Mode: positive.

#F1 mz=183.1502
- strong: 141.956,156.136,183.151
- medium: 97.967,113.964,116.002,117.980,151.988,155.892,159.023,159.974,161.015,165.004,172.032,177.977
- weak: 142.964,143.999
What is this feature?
Composition C10H19N2O+; not identified further. This scan alone may not settle the call. Much of the strong signal is not assigned to this ion. Elutes at 4.6 min.

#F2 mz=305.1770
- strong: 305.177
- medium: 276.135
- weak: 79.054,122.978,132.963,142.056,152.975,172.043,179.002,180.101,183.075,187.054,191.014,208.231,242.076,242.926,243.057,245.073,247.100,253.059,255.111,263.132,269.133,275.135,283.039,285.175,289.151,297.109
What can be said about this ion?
Best ion formula, uncertain: C19H21N4+. Elutes at 4.6 min.

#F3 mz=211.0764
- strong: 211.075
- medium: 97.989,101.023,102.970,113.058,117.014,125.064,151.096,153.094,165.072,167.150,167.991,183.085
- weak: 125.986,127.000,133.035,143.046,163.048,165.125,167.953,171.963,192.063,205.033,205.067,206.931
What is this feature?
Composition C14H11O2+; not identified further. This scan alone may not settle the call. Elutes at 4.6 min.

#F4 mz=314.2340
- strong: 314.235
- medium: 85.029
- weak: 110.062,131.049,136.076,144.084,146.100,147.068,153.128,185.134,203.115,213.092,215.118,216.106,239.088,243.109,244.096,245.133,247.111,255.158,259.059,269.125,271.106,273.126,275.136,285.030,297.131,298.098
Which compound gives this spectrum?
Best ion formula, uncertain: C17H32NO4+. Elutes at 4.6 min.

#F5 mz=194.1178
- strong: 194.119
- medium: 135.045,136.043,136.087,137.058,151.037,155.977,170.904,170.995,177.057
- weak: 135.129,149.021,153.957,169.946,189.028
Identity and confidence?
Best ion formula, uncertain: C11H16NO2+. Elutes at 4.6 min.

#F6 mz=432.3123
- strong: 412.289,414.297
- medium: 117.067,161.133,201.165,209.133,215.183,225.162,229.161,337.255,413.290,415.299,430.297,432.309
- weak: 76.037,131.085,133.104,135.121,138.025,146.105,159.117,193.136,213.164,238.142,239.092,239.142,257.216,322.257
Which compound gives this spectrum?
Composition C26H42NO4+; not identified further. This scan alone may not settle the call. Elutes at 4.8 min.

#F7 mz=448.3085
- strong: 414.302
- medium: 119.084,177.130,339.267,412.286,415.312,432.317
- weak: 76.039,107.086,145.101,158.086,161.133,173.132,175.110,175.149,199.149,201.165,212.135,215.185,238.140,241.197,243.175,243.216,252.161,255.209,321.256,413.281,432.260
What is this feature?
Best ion formula, uncertain: C26H42NO5+. Elutes at 4.8 min.

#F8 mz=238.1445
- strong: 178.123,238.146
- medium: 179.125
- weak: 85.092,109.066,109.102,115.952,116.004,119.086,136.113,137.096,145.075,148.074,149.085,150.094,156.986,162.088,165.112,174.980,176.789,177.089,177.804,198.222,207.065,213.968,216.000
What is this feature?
C13H20NO3+; most likely C13H19NO3 as [M+H]+. No structure assigned. Elutes at 4.8 min.
Fragment ions: m/z 238.146 C13H20NO3+ (precursor); m/z 178.123 C11H16NO+ loss of C2H4O2; m/z 137.096 C9H13O+ loss of C4H7NO2; m/z 136.113 C9H14N+ loss of C4H6O3

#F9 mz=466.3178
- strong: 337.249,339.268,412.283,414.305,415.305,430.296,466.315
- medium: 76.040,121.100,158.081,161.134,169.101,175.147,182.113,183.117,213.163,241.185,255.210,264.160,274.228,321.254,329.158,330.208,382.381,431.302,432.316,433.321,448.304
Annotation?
C26H44NO6+; most likely C26H43NO6 as [M+H]+. No structure assigned. Elutes at 4.8 min.

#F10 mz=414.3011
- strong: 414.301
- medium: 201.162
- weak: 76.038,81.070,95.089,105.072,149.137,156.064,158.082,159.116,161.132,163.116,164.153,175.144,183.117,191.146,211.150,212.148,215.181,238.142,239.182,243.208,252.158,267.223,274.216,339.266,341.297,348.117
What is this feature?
Composition C26H40NO3+; not identified further. This scan alone may not settle the call. Elutes at 4.8 min.

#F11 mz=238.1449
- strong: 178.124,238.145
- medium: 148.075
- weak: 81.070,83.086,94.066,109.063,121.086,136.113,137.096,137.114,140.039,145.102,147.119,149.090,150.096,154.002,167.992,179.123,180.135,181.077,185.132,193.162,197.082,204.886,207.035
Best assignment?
C13H20NO3+; most likely C13H19NO3 as [M+H]+. No structure assigned. This scan alone may not settle the call. Elutes at 4.8 min.
Fragment ions: m/z 238.145 C13H20NO3+ (precursor); m/z 178.124 C11H16NO+ loss of C2H4O2; m/z 137.096 C9H13O+ loss of C4H7NO2; m/z 136.113 C9H14N+ loss of C4H6O3

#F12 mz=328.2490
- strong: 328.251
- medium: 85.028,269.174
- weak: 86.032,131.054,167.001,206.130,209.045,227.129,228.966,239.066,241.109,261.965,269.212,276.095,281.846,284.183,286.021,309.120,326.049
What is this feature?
Best ion formula, uncertain: C18H34NO4+. Elutes at 4.9 min.
Fragment ions: m/z 328.251 C18H34NO4+ (precursor); m/z 227.129 C12H19O4+ loss of C6H15N; m/z 85.028 C4H5O2+

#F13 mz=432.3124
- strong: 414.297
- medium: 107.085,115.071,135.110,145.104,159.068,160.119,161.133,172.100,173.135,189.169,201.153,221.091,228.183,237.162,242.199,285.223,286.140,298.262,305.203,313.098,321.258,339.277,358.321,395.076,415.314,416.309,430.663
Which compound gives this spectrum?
Composition C26H42NO4+; not identified further. This scan alone may not settle the call. Much of the strong signal is not assigned to this ion. Elutes at 4.9 min.

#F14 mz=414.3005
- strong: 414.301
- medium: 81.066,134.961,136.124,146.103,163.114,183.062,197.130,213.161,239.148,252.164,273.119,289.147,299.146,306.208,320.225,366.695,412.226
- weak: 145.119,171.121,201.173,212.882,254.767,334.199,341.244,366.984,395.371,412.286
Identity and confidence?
Composition C26H40NO3+; not identified further. This scan alone may not settle the call. Much of the strong signal is not assigned to this ion. Elutes at 4.9 min.

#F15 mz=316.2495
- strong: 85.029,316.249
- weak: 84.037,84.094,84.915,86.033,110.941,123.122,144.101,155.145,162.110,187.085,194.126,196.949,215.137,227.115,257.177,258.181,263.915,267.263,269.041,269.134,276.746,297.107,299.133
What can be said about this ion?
Composition C17H34NO4+; not identified further. Likely class: Fatty Acyls. This scan alone may not settle the call. Elutes at 4.9 min.
Fragment ions: m/z 316.249 C17H34NO4+ (precursor); m/z 257.177 C14H25O4+ loss of C3H9N; m/z 85.029 C4H5O2+

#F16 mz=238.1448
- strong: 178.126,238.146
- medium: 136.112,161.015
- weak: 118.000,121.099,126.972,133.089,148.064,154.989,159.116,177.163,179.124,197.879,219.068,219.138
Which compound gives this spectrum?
Composition C13H20NO3+; not identified further. This scan alone may not settle the call. Elutes at 4.9 min.

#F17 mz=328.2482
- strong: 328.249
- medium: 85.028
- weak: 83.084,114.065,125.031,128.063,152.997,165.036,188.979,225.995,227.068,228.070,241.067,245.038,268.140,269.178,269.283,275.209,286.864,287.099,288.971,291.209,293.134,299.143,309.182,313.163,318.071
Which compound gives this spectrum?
Best ion formula, uncertain: C18H34NO4+. Elutes at 4.9 min.

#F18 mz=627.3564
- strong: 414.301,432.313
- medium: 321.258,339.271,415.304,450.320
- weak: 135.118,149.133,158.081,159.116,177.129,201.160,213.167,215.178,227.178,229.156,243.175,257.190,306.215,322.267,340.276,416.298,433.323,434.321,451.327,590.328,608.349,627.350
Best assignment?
C32H52NO11+; most likely C32H51NO11 as [M+H]+. No structure assigned. The selected precursor is its M+1 isotope peak. Elutes at 4.9 min.

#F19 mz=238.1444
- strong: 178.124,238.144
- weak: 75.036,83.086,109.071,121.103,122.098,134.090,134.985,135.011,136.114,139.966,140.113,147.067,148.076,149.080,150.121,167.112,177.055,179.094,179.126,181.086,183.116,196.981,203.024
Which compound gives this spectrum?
Best ion formula, uncertain: C13H20NO3+. Elutes at 4.9 min.
Fragment ions: m/z 238.144 C13H20NO3+ (precursor); m/z 181.086 C10H13O3+ loss of C3H7N; m/z 178.124 C11H16NO+ loss of C2H4O2; m/z 148.076 C9H10NO+ loss of C4H10O2; m/z 136.114 C9H14N+ loss of C4H6O3; m/z 122.098 C8H12N+ loss of C5H8O3; m/z 83.086 C6H11+ loss of C7H9NO3

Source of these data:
Sample origin: Homo sapiens
Mass spectrometer: maXis 4G
Preparation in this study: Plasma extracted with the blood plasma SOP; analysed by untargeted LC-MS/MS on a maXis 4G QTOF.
Material: blood plasma
Clinical group: liver cirrhosis
Data set: Nobel twin study blood plasma
Accession: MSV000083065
